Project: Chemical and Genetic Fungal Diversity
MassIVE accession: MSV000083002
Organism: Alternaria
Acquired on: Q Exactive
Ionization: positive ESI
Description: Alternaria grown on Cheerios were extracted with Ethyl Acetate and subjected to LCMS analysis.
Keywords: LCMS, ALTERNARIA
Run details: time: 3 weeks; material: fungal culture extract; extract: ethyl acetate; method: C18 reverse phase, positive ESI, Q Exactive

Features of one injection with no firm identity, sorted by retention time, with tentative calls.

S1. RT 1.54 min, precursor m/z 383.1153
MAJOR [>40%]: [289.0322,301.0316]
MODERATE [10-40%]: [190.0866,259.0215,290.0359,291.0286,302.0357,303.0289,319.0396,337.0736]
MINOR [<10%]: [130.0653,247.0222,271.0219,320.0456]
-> Mass differences fit C2H6O to 337.0736. By mass alone: 130.0653 C9H8N+.

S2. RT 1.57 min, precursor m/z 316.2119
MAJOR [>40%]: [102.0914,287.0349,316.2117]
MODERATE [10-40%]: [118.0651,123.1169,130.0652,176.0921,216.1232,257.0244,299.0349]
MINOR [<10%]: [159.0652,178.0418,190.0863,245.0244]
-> Tentatively COC(=O)CCC(=O)OCCN1C(C)(C)CC(O)CC1(C)C or a related isomer (C16H29NO5, [M+H]+).
Fragment ions: 102.0914 C5H12NO+; 118.0651 C8H8N+; 123.1169 C9H15+; 130.0652 C9H8N+; 159.0652 C7H11O4+; 176.0921 C7H14NO4+; 216.1232 C10H18NO4+; 316.2117 C16H30NO5+ precursor
Chance of each structure for C16H29NO5 [M+H]+: COC(=O)CCC(=O)OCCN1C(C)(C)CC(O)CC1(C)C, p=12%; C=C(CC(=O)OC)OOCCN1C(C)(C)CC(O)CC1(C)C, p=3%; not listed, p=85%

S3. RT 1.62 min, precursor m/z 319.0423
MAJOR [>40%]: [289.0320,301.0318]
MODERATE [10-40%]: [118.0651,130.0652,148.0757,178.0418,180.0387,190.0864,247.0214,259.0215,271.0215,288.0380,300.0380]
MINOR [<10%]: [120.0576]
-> Ion formula probably C13H15Cl2N2O3+. What was isolated is the M+2 isotope of that ion.

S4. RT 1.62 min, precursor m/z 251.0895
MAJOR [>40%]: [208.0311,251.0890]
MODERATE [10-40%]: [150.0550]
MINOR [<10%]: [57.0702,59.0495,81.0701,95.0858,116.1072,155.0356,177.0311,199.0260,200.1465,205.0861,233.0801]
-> Ion formula probably C11H16NaO5+. Another ion of the same compound would help confirm this.

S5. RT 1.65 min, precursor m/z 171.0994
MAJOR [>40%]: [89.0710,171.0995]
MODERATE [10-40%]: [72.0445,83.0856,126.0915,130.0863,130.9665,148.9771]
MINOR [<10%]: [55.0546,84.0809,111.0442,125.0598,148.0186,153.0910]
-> By mass alone: 130.0863 C6H12NO2+, 126.0915 C7H12NO+, 125.0598 C7H9O2+, 111.0442 C6H7O2+.

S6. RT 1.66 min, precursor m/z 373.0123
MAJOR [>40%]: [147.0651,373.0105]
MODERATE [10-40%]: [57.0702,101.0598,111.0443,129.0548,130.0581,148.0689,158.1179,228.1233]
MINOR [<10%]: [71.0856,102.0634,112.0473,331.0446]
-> Likely formula C13H16Cl2N2O4 ([M+K]+, ion C13H16Cl2KN2O4+). Another ion of the same compound would help confirm this.
Fragment ions: 57.0702 C4H9+; 71.0856 C5H11+; 101.0598 C5H9O2+; 111.0443 C6H7O2+; 129.0548 C6H9O3+; 147.0651 C6H11O4+; 158.1179 C8H16NO2+; 373.0105 C13H16Cl2KN2O4+ precursor

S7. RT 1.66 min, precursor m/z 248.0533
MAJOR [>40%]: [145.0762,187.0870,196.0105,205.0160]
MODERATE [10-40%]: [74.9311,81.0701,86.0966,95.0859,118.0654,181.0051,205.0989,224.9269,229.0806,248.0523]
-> Ion formula C10H11NNaO5+; adduct and structure open. Another ion of the same compound would help confirm this. Some main peaks are unassigned, so the spectrum may be mixed.

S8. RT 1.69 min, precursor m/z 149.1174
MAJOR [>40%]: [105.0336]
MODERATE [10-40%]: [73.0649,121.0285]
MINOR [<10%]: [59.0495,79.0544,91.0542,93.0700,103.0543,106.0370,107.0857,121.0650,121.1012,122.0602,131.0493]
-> Likely formula C7H16O3 ([M+H]+, ion C7H17O3+).
